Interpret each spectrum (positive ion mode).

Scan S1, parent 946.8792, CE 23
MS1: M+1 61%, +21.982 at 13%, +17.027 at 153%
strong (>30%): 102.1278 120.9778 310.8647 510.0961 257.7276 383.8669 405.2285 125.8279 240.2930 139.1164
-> Best ion formula, uncertain: C60H116NO6+. Some main peaks are unassigned, so the spectrum may be mixed. RT 765 s.

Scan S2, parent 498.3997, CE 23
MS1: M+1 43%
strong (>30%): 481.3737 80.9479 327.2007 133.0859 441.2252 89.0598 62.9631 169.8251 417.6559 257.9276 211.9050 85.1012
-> [M+NH4]+ of C25H52O8; a weak lead is CCCCCCCCCCCOCCOCCOCCOCCOCCOCCOCCO or something close to it. RT 1045 s.

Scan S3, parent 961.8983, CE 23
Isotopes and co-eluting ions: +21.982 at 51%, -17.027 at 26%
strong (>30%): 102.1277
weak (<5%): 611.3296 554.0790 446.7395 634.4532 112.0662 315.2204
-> Best ion formula, uncertain: C61H118NO6+. The selected precursor is its M+1 isotope peak. Confidence 0.81. RT 769 s.

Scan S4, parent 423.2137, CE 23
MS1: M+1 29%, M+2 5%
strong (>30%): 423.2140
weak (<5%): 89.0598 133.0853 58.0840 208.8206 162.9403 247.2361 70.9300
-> Best ion formula, uncertain: C24H32NaO5+. This ion alone may not settle the call. RT 991 s.

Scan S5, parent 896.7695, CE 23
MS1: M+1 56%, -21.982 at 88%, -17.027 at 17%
strong (>30%): 599.5023
medium (5-30%): 597.4874 601.5189 [C39H69O4+] 879.7464
weak (<5%): 165.1821 260.1347 263.2361 [C18H31O+] 420.0036 691.9894 197.8039 180.1241 656.9767 402.7570 204.9791 149.0617 855.0892 100.9086
-> Best ion formula, uncertain: C55H103NNaO6+. This ion alone may not settle the call. Confidence 0.90. RT 967 s.

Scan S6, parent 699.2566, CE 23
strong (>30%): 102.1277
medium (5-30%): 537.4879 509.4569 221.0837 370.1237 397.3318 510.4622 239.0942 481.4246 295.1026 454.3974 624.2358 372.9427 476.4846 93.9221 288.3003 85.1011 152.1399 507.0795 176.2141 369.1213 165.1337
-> No confident match or formula. The spectrum may be mixed. RT 1016 s.

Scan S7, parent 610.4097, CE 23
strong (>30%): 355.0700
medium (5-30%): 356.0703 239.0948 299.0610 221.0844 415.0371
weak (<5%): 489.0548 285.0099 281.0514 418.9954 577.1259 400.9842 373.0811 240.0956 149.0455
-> Reads as siloxane background ion. Confidence 0.95. The spectrum may be mixed. RT 941 s.

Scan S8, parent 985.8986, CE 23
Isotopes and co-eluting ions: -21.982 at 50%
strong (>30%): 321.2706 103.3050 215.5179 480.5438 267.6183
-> Best ion formula, uncertain: C63H118NO6+. The selected precursor is its M+1 isotope peak. RT 974 s.

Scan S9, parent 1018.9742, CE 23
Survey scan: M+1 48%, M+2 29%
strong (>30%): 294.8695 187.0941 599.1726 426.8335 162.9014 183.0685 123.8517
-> Best ion formula, uncertain: C65H128NO6+. This scan alone may not settle the call. Some main peaks are unassigned, so the spectrum may be mixed. RT 811 s.

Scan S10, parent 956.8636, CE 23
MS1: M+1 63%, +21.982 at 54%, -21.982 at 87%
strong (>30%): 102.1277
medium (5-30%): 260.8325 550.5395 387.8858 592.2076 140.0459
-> Best ion formula, uncertain: C61H114NO6+. Confidence 0.74. RT 797 s.

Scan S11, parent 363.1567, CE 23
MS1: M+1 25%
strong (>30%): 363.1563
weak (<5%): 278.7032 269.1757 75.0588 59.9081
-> Best ion formula, uncertain: C21H24NaO4+. This ion alone may not settle the call. RT 847 s.

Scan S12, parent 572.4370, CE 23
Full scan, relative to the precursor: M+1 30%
strong (>30%): 133.0860 [C6H13O3+] 89.0598 [C4H9O2+] 555.4096 [C28H59O10+ (loss of NH3)] 177.1124 [C8H17O4+] 229.2157 [C14H29O2+]
medium (5-30%): 342.9825 90.0575 498.2507 500.2068 238.0240 194.0613 159.0457 141.8889 271.2293 [C19H29N+•] 250.0462
-> Best ion formula, uncertain: C28H62NO10+. Confidence 0.59. RT 802 s.

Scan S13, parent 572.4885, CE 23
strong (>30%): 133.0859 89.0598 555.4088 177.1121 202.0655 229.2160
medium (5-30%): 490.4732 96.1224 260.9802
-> No confident match or formula. The spectrum may be mixed. RT 1120 s.

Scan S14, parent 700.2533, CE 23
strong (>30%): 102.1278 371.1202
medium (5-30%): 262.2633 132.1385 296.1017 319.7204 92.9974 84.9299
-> Not annotated. The spectrum may be mixed. RT 965 s.

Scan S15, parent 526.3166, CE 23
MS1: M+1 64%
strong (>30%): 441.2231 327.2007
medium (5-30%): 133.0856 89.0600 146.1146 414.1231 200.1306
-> No annotation. RT 802 s.

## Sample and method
Sample origin: Homo sapiens
MS platform: Thermo Orbitrap Exploris 240
Study design: Human fibroblasts were infected with HCMV or mock-infected and fed a deuterium-labeled LPC(17:0) tracer or ethanol vehicle. Lipids were extracted at 24, 48 and 72 hours post infection to measure PC synthesis via the Lands cycle.
Material: cultured fibroblast cells
Time: 72 hours post infection
Strain: HFF-hTERT fibroblasts
Treatment: mock infection
Sample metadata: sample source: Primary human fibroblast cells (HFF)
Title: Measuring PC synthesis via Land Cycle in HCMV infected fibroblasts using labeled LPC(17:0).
